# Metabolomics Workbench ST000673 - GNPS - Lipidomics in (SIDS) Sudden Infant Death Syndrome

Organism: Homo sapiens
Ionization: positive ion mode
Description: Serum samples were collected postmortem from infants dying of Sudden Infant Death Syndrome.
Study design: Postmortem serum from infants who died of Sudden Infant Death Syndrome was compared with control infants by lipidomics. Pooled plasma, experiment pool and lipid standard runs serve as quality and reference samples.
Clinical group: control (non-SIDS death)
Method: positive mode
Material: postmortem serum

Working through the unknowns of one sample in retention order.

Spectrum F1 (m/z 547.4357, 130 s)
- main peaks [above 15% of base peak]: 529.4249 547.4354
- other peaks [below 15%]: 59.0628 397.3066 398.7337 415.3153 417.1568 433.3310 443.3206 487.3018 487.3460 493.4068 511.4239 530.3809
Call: Best ion formula, uncertain: C34H59O5+.

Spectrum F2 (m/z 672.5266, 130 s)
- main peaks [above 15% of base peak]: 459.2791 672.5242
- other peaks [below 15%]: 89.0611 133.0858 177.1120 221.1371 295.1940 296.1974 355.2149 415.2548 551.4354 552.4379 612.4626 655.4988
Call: Best ion formula, uncertain: C34H74NO11+. Class: Organooxygen compounds. (p = 0.86).
Fragment ions: 672.5242 precursor | 655.4988 C34H71O11+ (NH3 lost) | 552.4379 C33H60O6+• | 459.2791 C20H43O11+ | 415.2548 C18H39O10+ | 296.1974 C17H28O4+• | 295.1940 C20H25NO+• | 177.1120 C8H17O4+ | 133.0858 C6H13O3+

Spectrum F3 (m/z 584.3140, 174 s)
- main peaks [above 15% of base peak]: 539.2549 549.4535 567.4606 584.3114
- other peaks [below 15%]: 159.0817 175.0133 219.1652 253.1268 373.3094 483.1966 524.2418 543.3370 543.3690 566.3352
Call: Mass differences fit C2H7N to 539.2549. Formula: undetermined. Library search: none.

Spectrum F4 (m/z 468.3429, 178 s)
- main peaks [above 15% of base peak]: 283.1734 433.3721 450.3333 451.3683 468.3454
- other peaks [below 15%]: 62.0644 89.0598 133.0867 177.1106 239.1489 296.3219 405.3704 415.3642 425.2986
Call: Mass differences fit H2O to 450.3333. Low-mass fragments fit 133.0867 C6H13O3+, 89.0598 C4H9O2+. Formula: undetermined. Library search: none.

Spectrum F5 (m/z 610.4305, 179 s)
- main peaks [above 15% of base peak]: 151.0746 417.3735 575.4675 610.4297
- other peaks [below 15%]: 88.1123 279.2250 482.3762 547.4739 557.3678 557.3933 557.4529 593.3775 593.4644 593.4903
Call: Best ion formula, uncertain: C34H60NO8+. Class: Prenol lipids. (p = 0.55).
Fragment ions: 610.4297 precursor | 417.3735 C28H49O2+ (C6H11NO6 lost) | 151.0746 C9H11O2+

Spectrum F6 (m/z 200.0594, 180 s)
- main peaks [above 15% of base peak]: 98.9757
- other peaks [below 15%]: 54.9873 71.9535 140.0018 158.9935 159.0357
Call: Probably not a sample metabolite as such: calcium adduct ion, CaC7H14NO3+. (p = 0.58)

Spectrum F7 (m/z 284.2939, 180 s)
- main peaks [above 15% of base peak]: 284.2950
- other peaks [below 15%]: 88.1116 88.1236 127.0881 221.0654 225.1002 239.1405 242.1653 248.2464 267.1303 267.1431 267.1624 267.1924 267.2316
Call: Best ion formula, uncertain: C18H38NO+.

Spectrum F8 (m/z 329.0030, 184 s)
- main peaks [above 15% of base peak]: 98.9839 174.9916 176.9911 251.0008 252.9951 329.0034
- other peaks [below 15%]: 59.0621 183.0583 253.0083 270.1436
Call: Formula: undetermined. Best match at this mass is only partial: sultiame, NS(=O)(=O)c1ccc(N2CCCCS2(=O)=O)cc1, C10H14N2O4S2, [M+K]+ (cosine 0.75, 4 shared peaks).

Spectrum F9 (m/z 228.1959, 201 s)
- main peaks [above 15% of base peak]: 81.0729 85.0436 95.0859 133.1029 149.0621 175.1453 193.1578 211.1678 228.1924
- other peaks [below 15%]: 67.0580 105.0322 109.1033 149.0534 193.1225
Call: Low-mass fragments fit 95.0859 C7H11+. Formula: undetermined. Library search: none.

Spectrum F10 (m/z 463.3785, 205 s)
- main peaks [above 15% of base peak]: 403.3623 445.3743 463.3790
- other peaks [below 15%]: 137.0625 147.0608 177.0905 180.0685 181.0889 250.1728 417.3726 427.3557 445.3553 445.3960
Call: Best ion formula, uncertain: C29H51O4+. The call may need more than this one scan.

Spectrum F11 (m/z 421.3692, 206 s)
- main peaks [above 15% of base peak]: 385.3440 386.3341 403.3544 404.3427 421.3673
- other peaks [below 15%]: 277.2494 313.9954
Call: Mass differences fit NH3 to 404.3427, H2O + NH3 to 386.3341. Formula: undetermined. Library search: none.

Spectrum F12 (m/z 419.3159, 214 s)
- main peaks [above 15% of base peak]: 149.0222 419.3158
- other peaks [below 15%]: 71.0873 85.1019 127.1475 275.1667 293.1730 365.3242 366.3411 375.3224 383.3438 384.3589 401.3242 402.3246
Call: Best ion formula, uncertain: C26H43O4+. This ion alone may not settle the call.

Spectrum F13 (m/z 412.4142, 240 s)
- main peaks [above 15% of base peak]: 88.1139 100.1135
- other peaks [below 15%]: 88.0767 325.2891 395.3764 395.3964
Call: Best ion formula, uncertain: C26H54NO2+. The call may need more than this one scan. Much of the strong signal is not assigned to this ion.

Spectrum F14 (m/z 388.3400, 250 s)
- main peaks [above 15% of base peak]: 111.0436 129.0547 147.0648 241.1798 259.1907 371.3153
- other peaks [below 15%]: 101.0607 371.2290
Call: Likely Di(2-ethylhexyl) adipate, CCCCC(CC)COC(=O)CCCCC(=O)OCC(CC)CCCC (C22H42O4, [M+NH4]+). Class: Fatty Acyls. (p = 0.85).
Fragment ions: 371.3153 C22H43O4+ (NH3 lost) | 259.1907 C14H27O4+ (C8H19N lost) | 147.0648 C6H11O4+ | 129.0547 C6H9O3+ | 111.0436 C6H7O2+ | 101.0607 C5H9O2+
Candidates for C22H42O4 [M+NH4]+, with the chance of each: Di(2-ethylhexyl) adipate, CCCCC(CC)COC(=O)CCCCC(=O)OCC(CC)CCCC, p=0.85 | Dioctyl adipate, CCCCCCCCOC(=O)CCCCC(=O)OCCCCCCCC, p=0.07 | something else, p=0.08

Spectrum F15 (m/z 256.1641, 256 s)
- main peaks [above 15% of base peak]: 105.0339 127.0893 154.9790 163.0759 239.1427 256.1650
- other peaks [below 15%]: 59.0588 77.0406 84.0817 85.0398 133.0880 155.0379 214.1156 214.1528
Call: Mass differences fit C2H2O to 214.1528. Low-mass fragments fit 85.0398 C3H5N2O+, 84.0817 C5H10N+. Formula: undetermined. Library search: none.

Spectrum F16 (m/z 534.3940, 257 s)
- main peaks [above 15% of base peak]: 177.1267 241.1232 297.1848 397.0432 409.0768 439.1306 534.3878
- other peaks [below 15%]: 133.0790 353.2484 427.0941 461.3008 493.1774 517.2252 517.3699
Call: Mass differences fit NH3 to 517.3699. Candidate ion formulas, none certain: C35H52NO3+ (50% of fragment height). If C35H52NO3+: main product ions: 517.3699 C35H49O3+, 353.2484 C24H33O2+, 297.1848 C20H25O2+, 241.1232 C16H17O2+, 177.1267 C12H17O+. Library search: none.

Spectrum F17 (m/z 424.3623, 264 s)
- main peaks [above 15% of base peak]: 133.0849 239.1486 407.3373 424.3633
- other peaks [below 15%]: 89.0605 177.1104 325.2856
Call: Best ion formula, uncertain: C22H50NO6+. The call may need more than this one scan. (p = 0.58).
Fragment ions: 424.3633 precursor | 407.3373 C22H47O6+ (NH3 lost) | 239.1486 C10H23O6+ (C12H27N lost)
Candidates for C22H46O6 [M+NH4]+, with the chance of each: Laureth-5, CCCCCCCCCCCCOCCOCCOCCOCCOCCO, p=0.39 | something else, p=0.61

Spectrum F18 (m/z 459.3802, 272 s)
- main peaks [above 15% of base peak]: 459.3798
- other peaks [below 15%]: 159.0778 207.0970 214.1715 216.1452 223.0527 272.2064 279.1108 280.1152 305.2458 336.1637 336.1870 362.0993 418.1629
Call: Ion formula C28H52NaO3+; adduct and structure open. This ion alone may not settle the call.

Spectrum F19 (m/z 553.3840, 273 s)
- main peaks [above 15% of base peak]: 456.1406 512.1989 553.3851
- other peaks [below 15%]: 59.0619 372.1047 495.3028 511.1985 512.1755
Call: Best ion formula, uncertain: C33H54NaO5+. This ion alone may not settle the call.

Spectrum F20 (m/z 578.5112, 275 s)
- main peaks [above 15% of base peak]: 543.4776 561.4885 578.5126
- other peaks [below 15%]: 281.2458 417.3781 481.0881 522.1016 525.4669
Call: Likely formula C36H64O4 ([M+NH4]+, ion C36H68NO4+). Class: Fatty Acyls. (p = 0.84).
Fragment ions: 578.5126 precursor | 561.4885 C36H65O4+ (NH3 lost) | 543.4776 C36H63O3+ (H2O + NH3 lost) | 525.4669 C36H61O2+ (2 H2O + NH3 lost)
Candidates for C36H64O4 [M+NH4]+, with the chance of each: CCCCCCC1C=CC(CCCCCCCC(=O)O)C(C=CCCCCCCCC(=O)O)C1CCCCCC, p=0.30 | CCCCCC=CCC1C(CCCCCC)C=CC(CCCCCCCC(=O)O)C1CCCCCCCC(=O)O, p=0.13 | CCCCCC1C=CC(CCCCCCCCC(=O)O)C(C=CCCCCCCCCC(=O)O)C1CCCCC, p=0.09 | something else, p=0.48

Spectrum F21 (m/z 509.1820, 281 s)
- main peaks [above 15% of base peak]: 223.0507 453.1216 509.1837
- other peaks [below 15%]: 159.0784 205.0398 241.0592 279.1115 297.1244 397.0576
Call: Likely metal adduct ion. (p = 0.66)

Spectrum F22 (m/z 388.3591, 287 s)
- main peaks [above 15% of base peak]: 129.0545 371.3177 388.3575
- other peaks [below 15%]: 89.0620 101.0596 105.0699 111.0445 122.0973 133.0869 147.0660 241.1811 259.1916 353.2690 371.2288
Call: Low-mass fragments fit 133.0869 C6H13O3+, 122.0973 C8H12N+, 111.0445 C6H7O2+, 105.0699 C8H9+. Formula: undetermined. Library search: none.

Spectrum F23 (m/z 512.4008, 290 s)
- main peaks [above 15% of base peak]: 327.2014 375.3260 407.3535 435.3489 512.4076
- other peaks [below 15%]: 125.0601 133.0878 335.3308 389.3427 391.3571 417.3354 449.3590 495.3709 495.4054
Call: Low-mass fragments fit 125.0601 C7H9O2+. Formula: undetermined. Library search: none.

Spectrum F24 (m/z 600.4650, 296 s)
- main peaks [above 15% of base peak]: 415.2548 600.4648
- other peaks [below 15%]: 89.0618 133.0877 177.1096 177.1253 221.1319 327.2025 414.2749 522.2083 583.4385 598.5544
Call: Best ion formula, uncertain: C30H66NO10+. The call may need more than this one scan. (p = 0.53).
Fragment ions: 600.4648 precursor | 583.4385 C30H63O10+ (NH3 lost) | 415.2548 C18H39O10+ (C12H27N lost) | 327.2025 C14H31O8+ | 221.1319 C17H17+
Candidates for C30H62O10 [M+NH4]+, with the chance of each: Polidocanol, CCCCCCCCCCCCOCCOCCOCCOCCOCCOCCOCCOCCOCCO, p=0.34 | something else, p=0.66

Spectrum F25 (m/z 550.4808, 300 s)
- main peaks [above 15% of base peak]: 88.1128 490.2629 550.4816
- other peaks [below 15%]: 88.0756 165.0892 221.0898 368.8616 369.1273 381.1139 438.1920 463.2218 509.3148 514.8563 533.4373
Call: Low-mass fragments fit 88.1128 C5H14N+, 88.0756 C4H10NO+. Formula: undetermined. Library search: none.

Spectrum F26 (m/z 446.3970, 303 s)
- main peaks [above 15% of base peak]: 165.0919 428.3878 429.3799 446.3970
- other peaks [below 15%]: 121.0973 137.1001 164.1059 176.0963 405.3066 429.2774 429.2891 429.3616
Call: Mass differences fit H2O to 428.3878. Candidate ion formulas, none certain: C29H52NO2+ (41% of fragment height). The first would be C29H51NO2 as [M+H]+. If C29H52NO2+: fragment formulas: 428.3878 C29H50NO+, 165.0919 C10H13O2+. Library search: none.

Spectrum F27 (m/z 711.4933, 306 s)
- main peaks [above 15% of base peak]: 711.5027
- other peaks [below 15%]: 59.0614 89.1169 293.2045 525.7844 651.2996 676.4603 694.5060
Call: Mass differences fit H2O + NH3 to 676.4603. Low-mass fragments fit 59.0614 C2H7N2+. Formula: undetermined. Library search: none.

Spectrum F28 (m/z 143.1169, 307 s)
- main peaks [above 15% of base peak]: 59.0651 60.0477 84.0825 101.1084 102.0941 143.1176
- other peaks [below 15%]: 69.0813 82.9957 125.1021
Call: Best ion formula, uncertain: C7H15N2O+. The call may need more than this one scan.

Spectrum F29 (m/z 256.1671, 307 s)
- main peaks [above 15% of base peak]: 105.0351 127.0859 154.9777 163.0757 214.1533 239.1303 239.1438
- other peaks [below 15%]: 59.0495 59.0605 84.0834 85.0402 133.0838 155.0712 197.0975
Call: Best ion formula, uncertain: C12H22N3O3+. A better scan would help confirm this.
